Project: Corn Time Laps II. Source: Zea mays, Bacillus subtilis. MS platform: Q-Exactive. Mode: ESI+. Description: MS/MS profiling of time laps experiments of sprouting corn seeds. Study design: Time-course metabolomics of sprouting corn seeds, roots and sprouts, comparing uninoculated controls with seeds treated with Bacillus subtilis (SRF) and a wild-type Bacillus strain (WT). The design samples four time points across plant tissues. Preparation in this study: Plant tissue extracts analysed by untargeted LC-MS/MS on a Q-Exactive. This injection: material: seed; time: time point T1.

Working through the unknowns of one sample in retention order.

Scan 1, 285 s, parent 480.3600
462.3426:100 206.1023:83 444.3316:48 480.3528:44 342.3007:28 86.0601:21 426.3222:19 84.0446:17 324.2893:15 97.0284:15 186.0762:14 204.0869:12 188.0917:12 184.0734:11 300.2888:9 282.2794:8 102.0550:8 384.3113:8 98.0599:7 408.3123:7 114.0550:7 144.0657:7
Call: Fragments with one fitting formula: 144.0657 C6H10NO3+, 114.0550 C5H8NO2+, 102.0550 C4H8NO2+, 97.0284 C5H5O2+, 86.0601 C4H8NO+, 84.0446 C4H6NO+. Possible markers: 84.0446 (glutamate or glutamine fragment). No confident formula. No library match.

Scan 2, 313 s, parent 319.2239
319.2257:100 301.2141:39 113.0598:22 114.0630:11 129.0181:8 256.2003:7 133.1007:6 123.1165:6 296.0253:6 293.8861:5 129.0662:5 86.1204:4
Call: A weak lead: FA 18:2;O, C18H32O3, [M+Na]+.
Peak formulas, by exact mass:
  319.2257 precursor
  301.2141 C18H30NaO2+
  133.1007 C10H13+
  123.1165 C9H15+
  113.0598 C6H9O2+

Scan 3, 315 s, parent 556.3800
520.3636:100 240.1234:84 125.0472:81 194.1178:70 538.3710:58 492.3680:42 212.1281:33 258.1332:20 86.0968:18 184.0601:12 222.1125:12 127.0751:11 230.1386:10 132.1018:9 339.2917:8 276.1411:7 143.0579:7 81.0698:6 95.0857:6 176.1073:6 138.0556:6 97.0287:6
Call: Neutral losses: H2O to 538.3710. Fragments with one fitting formula: 138.0556 C7H8NO2+, 97.0287 C5H5O2+, 95.0857 C7H11+, 86.0968 C5H12N+, 81.0698 C6H9+. Possible markers: 86.0968 (leucine or isoleucine immonium). Ranked ion formulas (unconfirmed): C28H55NNaO8+ (97% of fragment height). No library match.

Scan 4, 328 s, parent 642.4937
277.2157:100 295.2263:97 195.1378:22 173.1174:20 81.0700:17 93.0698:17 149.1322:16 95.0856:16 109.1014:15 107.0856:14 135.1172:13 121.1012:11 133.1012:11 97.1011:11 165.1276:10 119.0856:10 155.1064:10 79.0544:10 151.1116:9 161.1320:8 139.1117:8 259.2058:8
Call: Likely formula C36H64O8 ([M+NH4]+, ion C36H68NO8+).
Peak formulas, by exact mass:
  295.2263 C18H31O3+
  277.2157 C18H29O2+
  259.2058 C18H27O+
  195.1378 C12H19O2+
  173.1174 C9H17O3+
  165.1276 C11H17O+
  161.1320 C12H17+
  155.1064 C9H15O2+
  151.1116 C10H15O+
  149.1322 C11H17+
  139.1117 C9H15O+
  135.1172 C10H15+
  133.1012 C10H13+
  121.1012 C9H13+
  119.0856 C9H11+
  109.1014 C8H13+
  107.0856 C8H11+
  97.1011 C7H13+
  95.0856 C7H11+
  93.0698 C7H9+
  81.0700 C6H9+
  79.0544 C6H7+

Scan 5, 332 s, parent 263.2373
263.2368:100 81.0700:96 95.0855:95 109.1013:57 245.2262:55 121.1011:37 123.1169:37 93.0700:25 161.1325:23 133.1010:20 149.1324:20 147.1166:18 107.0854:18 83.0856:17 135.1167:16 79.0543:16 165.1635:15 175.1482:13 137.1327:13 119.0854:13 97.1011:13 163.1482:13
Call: The ion is C18H31O+. Likely class: Fatty Acyls.
Peak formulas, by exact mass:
  263.2368 precursor
  245.2262 C18H29+
  175.1482 C13H19+
  165.1635 C12H21+
  163.1482 C12H19+
  161.1325 C12H17+
  149.1324 C11H17+
  147.1166 C11H15+
  137.1327 C10H17+
  135.1167 C10H15+
  133.1010 C10H13+
  123.1169 C9H15+
  121.1011 C9H13+
  119.0854 C9H11+
  109.1013 C8H13+
  107.0854 C8H11+
  97.1011 C7H13+
  95.0855 C7H11+
  93.0700 C7H9+
  83.0856 C6H11+
  81.0700 C6H9+
  79.0543 C6H7+

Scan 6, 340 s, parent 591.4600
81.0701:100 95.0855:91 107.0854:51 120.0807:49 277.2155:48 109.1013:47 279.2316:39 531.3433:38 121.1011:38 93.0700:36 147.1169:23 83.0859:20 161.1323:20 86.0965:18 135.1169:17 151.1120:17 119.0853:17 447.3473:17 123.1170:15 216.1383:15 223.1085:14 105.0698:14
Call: Fragments with one fitting formula: 161.1323 C12H17+, 151.1120 C10H15O+, 147.1169 C11H15+, 135.1169 C10H15+, 123.1170 C9H15+, 121.1011 C9H13+, 120.0807 C8H10N+, 119.0853 C9H11+, 109.1013 C8H13+, 107.0854 C8H11+, 105.0698 C8H9+, 95.0855 C7H11+, 93.0700 C7H9+, 86.0965 C5H12N+, 83.0859 C6H11+, 81.0701 C6H9+. Possible markers: 120.0807 (phenylalanine immonium), 86.0965 (leucine or isoleucine immonium). No confident formula. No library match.

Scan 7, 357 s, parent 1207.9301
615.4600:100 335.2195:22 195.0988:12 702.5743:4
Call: Tentative composition C72H128NaO12+. Another ion of the same compound would help confirm this. Some main peaks are unassigned, so the spectrum may be mixed.

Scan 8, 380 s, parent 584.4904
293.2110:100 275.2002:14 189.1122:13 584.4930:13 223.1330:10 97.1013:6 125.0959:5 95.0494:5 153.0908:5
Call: Ranked ion formulas (unconfirmed): C34H66NO6+ (96% of fragment height). If C34H66NO6+: peaks explained: 293.2110 C18H29O3+, 275.2002 C18H27O2+, 223.1330 C13H19O3+, 189.1122 C9H17O4+, 153.0908 C9H13O2+, 125.0959 C8H13O+, 97.1013 C7H13+, 95.0494 C6H7O+. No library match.

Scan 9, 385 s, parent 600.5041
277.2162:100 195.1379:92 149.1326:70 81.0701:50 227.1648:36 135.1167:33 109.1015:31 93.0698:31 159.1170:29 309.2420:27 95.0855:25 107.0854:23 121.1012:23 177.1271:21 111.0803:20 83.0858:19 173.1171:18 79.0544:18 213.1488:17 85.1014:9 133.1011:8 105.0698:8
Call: Fragments with one fitting formula: 159.1170 C12H15+, 149.1326 C11H17+, 135.1167 C10H15+, 133.1011 C10H13+, 121.1012 C9H13+, 109.1015 C8H13+, 107.0854 C8H11+, 105.0698 C8H9+, 95.0855 C7H11+, 93.0698 C7H9+, 85.1014 C6H13+, 83.0858 C6H11+, 81.0701 C6H9+, 79.0544 C6H7+. No confident formula. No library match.

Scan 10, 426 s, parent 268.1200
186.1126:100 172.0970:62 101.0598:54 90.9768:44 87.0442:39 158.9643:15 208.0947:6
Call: Fragments with one fitting formula: 172.0970 C8H14NO3+, 101.0598 C5H9O2+, 87.0442 C4H7O2+. No confident formula. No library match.
